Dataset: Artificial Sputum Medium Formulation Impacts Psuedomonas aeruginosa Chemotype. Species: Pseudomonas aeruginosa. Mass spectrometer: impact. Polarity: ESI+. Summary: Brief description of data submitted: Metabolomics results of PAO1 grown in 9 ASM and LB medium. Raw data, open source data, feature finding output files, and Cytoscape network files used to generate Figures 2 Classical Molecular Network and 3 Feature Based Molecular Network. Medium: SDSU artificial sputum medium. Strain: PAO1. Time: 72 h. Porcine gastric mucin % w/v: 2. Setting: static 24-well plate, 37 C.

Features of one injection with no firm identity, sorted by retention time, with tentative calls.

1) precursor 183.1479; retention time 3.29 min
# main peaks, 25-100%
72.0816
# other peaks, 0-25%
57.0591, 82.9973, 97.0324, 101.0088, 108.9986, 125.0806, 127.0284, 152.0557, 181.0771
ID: C10H19N2O+; most likely C10H18N2O as [M+H]+. No structure assigned. This scan alone may not settle the call.
Fragment ions: 72.0816 C4H10N+ loss of C6H9NO

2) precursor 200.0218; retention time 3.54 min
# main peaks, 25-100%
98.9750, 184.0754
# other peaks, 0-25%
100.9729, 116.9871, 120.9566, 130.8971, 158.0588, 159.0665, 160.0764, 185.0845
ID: Likely calcium adduct ion: CaC6H10NO4+.

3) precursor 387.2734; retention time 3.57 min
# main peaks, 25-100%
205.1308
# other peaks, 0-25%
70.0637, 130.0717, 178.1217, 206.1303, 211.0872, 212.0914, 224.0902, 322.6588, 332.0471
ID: Best ion formula, uncertain: C20H36N4NaO2+. This scan alone may not settle the call.
Fragment ions: 70.0637 C4H8N+ | 178.1217 C11H16NO+

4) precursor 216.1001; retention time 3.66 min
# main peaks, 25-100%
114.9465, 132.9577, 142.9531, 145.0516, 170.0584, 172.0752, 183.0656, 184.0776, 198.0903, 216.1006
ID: C13H14NO2+; most likely C13H13NO2 as [M+H]+. No structure assigned.

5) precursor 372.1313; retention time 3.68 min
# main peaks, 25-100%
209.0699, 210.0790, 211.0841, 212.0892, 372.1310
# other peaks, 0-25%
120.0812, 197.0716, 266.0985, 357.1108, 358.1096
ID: [M+H]+ of C20H16F3N3O; best candidate, uncertain: O=C(Nc1cccc(C(F)(F)F)c1)c1ccccc1NCc1ccncc1. This scan alone may not settle the call.
Chance of each structure for C20H16F3N3O [M+H]+: O=C(Nc1cccc(C(F)(F)F)c1)c1ccccc1NCc1ccncc1, p=0.55 | not listed, p=0.45
Fragment ions: 197.0716 C12H9N2O+ loss of C8H8F3N | 209.0699 C13H9N2O+ loss of C7H8F3N | 211.0841 C13H11N2O+ loss of C7H6F3N | 266.0985 C17H13FNO+ loss of C3H4F2N2 | 372.1310 C20H17F3N3O+ precursor

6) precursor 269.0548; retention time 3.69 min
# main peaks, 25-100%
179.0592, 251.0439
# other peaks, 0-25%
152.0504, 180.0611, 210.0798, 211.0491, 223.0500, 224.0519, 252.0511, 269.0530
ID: Likely Phenazine-1,6-dicarboxylic acid, O=C(O)c1cccc2nc3c(C(=O)O)cccc3nc12 (C14H8N2O4, [M+H]+). Class: Diazanaphthalenes.
Chance of each structure for C14H8N2O4 [M+H]+: Phenazine-1,6-dicarboxylic acid, O=C(O)c1cccc2nc3c(C(=O)O)cccc3nc12, p=0.78 | not listed, p=0.22
Fragment ions: 179.0592 C12H7N2+ loss of C2H2O4 | 211.0491 C12H7N2O2+ loss of C2H2O2 | 223.0500 C13H7N2O2+ loss of CH2O2 | 269.0530 C14H9N2O4+ precursor

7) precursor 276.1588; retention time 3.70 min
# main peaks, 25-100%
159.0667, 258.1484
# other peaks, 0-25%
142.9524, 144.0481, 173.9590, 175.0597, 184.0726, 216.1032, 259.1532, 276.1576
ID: C16H22NO3+; most likely C16H21NO3 as [M+H]+. No structure assigned.
Chance of each structure for C16H21NO3 [M+H]+: Annotine, CC12CC34C5CCCN3CC=CC4(O)C1CC5OC2=O, p=0.06 | CC(O)CC(O)CCCc1cc(O)c2ccccc2n1 (in silico), p=0.04 | not listed, p=0.90
Fragment ions: 258.1484 C16H20NO2+ loss of H2O | 276.1576 C16H22NO3+ precursor

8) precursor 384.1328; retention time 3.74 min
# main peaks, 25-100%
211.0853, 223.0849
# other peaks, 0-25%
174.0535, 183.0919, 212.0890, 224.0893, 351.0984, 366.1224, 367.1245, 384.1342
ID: Best ion formula, uncertain: C23H18N3O3+. This scan alone may not settle the call.
Fragment ions: 211.0853 C13H11N2O+ loss of C10H7NO2 | 223.0849 C14H11N2O+ loss of C9H7NO2 | 366.1224 C23H16N3O2+ loss of H2O | 384.1342 C23H18N3O3+ precursor

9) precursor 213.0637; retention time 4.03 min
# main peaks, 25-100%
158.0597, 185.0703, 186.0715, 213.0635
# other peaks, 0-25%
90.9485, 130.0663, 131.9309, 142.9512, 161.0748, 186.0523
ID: [M+H]+ of C12H8N2O2; best candidate, uncertain: 2-Amino-3H-phenoxazin-3-one, Nc1cc2nc3ccccc3oc-2cc1=O.
Chance of each structure for C12H8N2O2 [M+H]+: 2-Amino-3H-phenoxazin-3-one, Nc1cc2nc3ccccc3oc-2cc1=O, p=0.56 | not listed, p=0.44
Fragment ions: 158.0597 C10H8NO+ loss of C2HNO | 185.0703 C11H9N2O+ loss of CO | 213.0635 C12H9N2O2+ precursor

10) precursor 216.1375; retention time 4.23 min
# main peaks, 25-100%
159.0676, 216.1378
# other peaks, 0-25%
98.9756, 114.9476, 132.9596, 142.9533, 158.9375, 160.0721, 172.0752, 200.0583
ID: [M+H]+ of C14H17NO; best candidate, uncertain: Pseudane V, CCCCCc1cc(=O)c2ccccc2[nH]1. Class: Quinolines and derivatives.
Chance of each structure for C14H17NO [M+H]+: Pseudane V, CCCCCc1cc(=O)c2ccccc2[nH]1, p=0.57 | 2-isopentylquinoline-4-one, CC(C)CCc1cc(=O)c2ccccc2[nH]1, p=0.08 | not listed, p=0.35
Fragment ions: 172.0752 C11H10NO+ loss of C3H8 | 216.1378 C14H18NO+ precursor

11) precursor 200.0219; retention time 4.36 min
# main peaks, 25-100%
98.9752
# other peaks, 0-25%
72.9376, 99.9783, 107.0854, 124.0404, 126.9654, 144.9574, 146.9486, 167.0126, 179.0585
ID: Likely inorganic or metal-containing ion.

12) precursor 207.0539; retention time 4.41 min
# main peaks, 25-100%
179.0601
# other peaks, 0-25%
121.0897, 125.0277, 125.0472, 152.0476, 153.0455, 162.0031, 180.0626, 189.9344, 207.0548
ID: [M+H-H2O]+ of C13H8N2O2; best candidate, uncertain: phenazine-1-carboxylic acid, O=C(O)c1cccc2nc3ccccc3nc12. This scan alone may not settle the call.
Chance of each structure for C13H8N2O2 [M+H-H2O]+: phenazine-1-carboxylic acid, O=C(O)c1cccc2nc3ccccc3nc12, p=0.60 | phenazin-1-yl formate, O=COc1cccc2nc3ccccc3nc12, p=0.08 | not listed, p=0.32
Fragment ions: 152.0476 C11H6N+ loss of C2HNO | 179.0601 C12H7N2+ loss of CO | 207.0548 C13H7N2O+ precursor

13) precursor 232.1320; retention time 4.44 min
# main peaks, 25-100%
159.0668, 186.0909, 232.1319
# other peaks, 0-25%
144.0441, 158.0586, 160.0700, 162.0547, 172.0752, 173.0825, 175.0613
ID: [M+H]+ of C14H17NO2; best candidate, uncertain: 1-hydroxy-2-pentylquinolin-4-one, CCCCCc1cc(=O)c2ccccc2n1O.
Chance of each structure for C14H17NO2 [M+H]+: 1-hydroxy-2-pentylquinolin-4-one, CCCCCc1cc(=O)c2ccccc2n1O, p=0.59 | not listed, p=0.41
Fragment ions: 144.0441 C9H6NO+ loss of C5H12O | 158.0586 C10H8NO+ loss of C4H10O | 162.0547 C9H8NO2+ loss of C5H10 | 172.0752 C11H10NO+ loss of C3H8O | 186.0909 C12H12NO+ loss of C2H6O | 232.1319 C14H18NO2+ precursor

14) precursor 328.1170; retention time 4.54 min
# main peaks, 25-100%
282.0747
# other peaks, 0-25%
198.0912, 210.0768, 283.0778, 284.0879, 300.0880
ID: C18H18NO5+; most likely C18H17NO5 as [M+H]+. No structure assigned.
Fragment ions: 282.0747 C16H12NO4+ loss of C2H6O | 284.0879 C16H14NO4+ loss of C2H4O

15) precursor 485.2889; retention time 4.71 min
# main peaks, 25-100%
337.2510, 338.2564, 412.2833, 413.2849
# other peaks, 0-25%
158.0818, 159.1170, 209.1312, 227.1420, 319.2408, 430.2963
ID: Best ion formula, uncertain: C22H46O9P+. The call may need more than this one scan.

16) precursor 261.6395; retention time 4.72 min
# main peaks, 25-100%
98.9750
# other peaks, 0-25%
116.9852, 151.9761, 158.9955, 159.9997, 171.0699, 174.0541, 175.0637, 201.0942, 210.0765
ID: Likely inorganic or metal-containing ion. This scan alone may not settle the call.

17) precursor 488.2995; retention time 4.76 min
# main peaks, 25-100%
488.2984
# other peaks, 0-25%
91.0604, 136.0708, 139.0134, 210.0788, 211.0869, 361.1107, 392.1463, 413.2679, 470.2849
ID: Best ion formula, uncertain: C26H43NNaO6+. This scan alone may not settle the call.

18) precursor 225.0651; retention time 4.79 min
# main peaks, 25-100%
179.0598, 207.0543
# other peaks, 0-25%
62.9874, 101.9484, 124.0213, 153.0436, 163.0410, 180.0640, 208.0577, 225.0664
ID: [M+H]+ of C13H8N2O2; best candidate, uncertain: phenazine-1-carboxylic acid, O=C(O)c1cccc2nc3ccccc3nc12. This scan alone may not settle the call.
Chance of each structure for C13H8N2O2 [M+H]+: phenazine-1-carboxylic acid, O=C(O)c1cccc2nc3ccccc3nc12, p=0.62 | not listed, p=0.38
Fragment ions: 179.0598 C12H7N2+ loss of CH2O2 | 207.0543 C13H7N2O+ loss of H2O | 225.0664 C13H9N2O2+ precursor

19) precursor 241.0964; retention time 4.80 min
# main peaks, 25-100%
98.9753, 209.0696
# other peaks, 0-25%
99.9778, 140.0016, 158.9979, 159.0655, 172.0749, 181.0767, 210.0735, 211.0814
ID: Best ion formula, uncertain: C14H13N2O2+. Some main peaks are unassigned, so the spectrum may be mixed.

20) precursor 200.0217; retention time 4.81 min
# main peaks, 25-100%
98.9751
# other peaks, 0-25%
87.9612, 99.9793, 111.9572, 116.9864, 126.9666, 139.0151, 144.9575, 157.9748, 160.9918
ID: Likely inorganic or metal-containing ion.

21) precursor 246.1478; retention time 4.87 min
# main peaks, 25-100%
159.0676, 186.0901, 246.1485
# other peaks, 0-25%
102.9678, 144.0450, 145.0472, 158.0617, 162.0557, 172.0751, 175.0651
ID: C15H20NO2+; most likely C15H19NO2 as [M+H]+. No structure assigned. This scan alone may not settle the call.
Chance of each structure for C15H19NO2 [M+H]+: 2-(4-ethoxybutyl)-1H-quinolin-4-one, CCOCCCCc1cc(=O)c2ccccc2[nH]1, p=0.20 | not listed, p=0.80
Fragment ions: 144.0450 C9H6NO+ loss of C6H14O | 172.0751 C11H10NO+ loss of C4H10O | 186.0901 C12H12NO+ loss of C3H8O | 246.1485 C15H20NO2+ precursor

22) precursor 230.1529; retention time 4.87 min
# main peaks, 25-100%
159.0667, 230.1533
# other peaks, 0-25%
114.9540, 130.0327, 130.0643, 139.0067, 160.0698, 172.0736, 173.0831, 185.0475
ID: C15H20NO+; most likely C15H19NO as [M+H]+. No structure assigned. This scan alone may not settle the call.
Chance of each structure for C15H19NO [M+H]+: 2-hexyl-1H-quinolin-4-one, CCCCCCc1cc(=O)c2ccccc2[nH]1 (in silico), p=0.10 | not listed, p=0.90
Fragment ions: 130.0643 C9H8N+ loss of C6H12O | 172.0736 C11H10NO+ loss of C4H10 | 230.1533 C15H20NO+ precursor

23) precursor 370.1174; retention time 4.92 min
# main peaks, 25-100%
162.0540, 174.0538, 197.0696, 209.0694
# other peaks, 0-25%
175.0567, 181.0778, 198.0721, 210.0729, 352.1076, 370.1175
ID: Precursor loses H2O to 352.1076.

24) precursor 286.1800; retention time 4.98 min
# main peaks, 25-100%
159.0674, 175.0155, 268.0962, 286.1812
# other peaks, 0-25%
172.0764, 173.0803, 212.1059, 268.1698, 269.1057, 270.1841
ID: Best ion formula, uncertain: C18H24NO2+. This scan alone may not settle the call. Some main peaks are unassigned, so the spectrum may be mixed.

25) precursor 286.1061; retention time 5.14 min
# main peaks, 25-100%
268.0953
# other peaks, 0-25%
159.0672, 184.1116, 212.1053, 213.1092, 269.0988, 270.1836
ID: Likely Coumarin 343, O=C(O)c1cc2cc3c4c(c2oc1=O)CCCN4CCC3 (C16H15NO4, [M+H]+).
Chance of each structure for C16H15NO4 [M+H]+: Coumarin 343, O=C(O)c1cc2cc3c4c(c2oc1=O)CCCN4CCC3, p=0.73 | not listed, p=0.27
Fragment ions: 184.1116 C13H14N+ loss of C3H2O4 | 212.1053 C14H14NO+ loss of C2H2O3 | 268.0953 C16H14NO3+ loss of H2O

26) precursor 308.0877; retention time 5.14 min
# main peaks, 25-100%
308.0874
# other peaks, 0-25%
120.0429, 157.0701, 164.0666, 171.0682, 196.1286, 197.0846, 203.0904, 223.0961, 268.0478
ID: Best ion formula, uncertain: C16H15NNaO4+. This scan alone may not settle the call.

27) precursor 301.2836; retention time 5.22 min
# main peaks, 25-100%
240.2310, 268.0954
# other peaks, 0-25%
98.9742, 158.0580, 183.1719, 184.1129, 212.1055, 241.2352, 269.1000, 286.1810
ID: Tentatively lauramidopropyl dimethylamine oxide, CCCCCCCCCCCC(=O)NCCC[N+](C)(C)[O-] or a related isomer (C17H36N2O2, [M+H]+). Some main peaks are unassigned, so the spectrum may be mixed.

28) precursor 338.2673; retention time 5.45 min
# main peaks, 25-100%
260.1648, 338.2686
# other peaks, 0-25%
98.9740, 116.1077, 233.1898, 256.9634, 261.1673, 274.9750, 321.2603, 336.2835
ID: Best ion formula, uncertain: C20H36NO3+.

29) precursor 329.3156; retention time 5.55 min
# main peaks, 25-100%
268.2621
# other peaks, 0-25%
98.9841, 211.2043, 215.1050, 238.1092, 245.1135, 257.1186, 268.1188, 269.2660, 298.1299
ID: Tentatively N,N-dimethyl-3-(tetradecanoylamino)propan-1-amine oxide, CCCCCCCCCCCCCC(=O)NCCC[N+](C)(C)[O-] or a related isomer (C19H40N2O2, [M+H]+).
Chance of each structure for C19H40N2O2 [M+H]+: N,N-dimethyl-3-(tetradecanoylamino)propan-1-amine oxide, CCCCCCCCCCCCCC(=O)NCCC[N+](C)(C)[O-], p=0.53 | not listed, p=0.47
Fragment ions: 211.2043 C14H27O+ loss of C5H14N2O | 268.2621 C17H34NO+ loss of C2H7NO

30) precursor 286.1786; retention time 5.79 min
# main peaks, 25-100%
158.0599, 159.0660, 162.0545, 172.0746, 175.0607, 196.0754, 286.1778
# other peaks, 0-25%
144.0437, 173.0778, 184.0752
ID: [M+H]+ of C18H23NO2; best candidate, uncertain: 1-hydroxy-2-(non-1-en-1-yl)quinolin-4-one, CCCCCCCC=Cc1cc(=O)c2ccccc2n1O. Class: Quinolines and derivatives.
Chance of each structure for C18H23NO2 [M+H]+: 1-hydroxy-2-(non-1-en-1-yl)quinolin-4-one, CCCCCCCC=Cc1cc(=O)c2ccccc2n1O, p=0.56 | CCCCCC=CCc1c(C)c(O)c2ccccc2[n+]1[O-], p=0.17 | not listed, p=0.27
Fragment ions: 144.0437 C9H6NO+ loss of C9H18O | 158.0599 C10H8NO+ loss of C8H16O | 162.0545 C9H8NO2+ loss of C9H16 | 172.0746 C11H10NO+ loss of C7H14O | 184.0752 C12H10NO+ loss of C6H14O | 286.1778 C18H24NO2+ precursor

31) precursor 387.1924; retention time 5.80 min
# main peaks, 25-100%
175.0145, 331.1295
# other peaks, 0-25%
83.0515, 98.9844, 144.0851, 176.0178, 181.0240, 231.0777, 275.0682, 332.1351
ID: Best ion formula, uncertain: C19H32O6P+.
Chance of each structure for C19H31O6P [M+H]+: CC(C)(C)c1ccc(OP2(=O)OCC(CO)(CO)CO2)c(C(C)(C)C)c1 (in silico), p=0.18 | not listed, p=0.82
Fragment ions: 98.9844 H4O4P+ | 175.0145 C6H8O4P+ | 181.0240 C5H10O5P+ | 231.0777 C10H16O4P+ loss of C9H16O2 | 275.0682 C11H16O6P+ loss of C8H16 | 331.1295 C15H24O6P+ loss of C4H8

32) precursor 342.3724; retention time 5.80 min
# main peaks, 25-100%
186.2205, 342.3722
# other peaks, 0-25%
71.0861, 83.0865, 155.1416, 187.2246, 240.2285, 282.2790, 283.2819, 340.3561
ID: Best ion formula, uncertain: C22H48NO+. This scan alone may not settle the call.

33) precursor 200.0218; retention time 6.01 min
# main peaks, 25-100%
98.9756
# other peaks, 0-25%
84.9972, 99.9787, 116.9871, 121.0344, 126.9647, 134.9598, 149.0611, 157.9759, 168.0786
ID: Likely inorganic or metal-containing ion.

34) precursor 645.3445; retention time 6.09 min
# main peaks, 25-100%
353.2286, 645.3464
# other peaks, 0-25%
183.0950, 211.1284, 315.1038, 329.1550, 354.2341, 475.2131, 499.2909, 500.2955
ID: C30H54NaO13+; most likely C30H54O13 as [M+Na]+. No structure assigned.
Chance of each structure for C30H54O13 [M+Na]+: CCCCCCCC(CC(=O)O)OC(=O)CC(CCCCC)OC1OC(C)C(O)C(O)C1OC1OC(C)C(O)C(O)C1O, p=0.39 | CCCCCCCC(CC(=O)OC(CCCCC)CC(=O)O)OC1OC(C)C(O)C(O)C1OC1OC(C)C(O)C(O)C1O, p=0.05 | not listed, p=0.56
Fragment ions: 211.1284 C10H20NaO3+ | 499.2909 C26H43O9+ loss of C4H11NaO4 | 645.3464 C30H54NaO13+ precursor
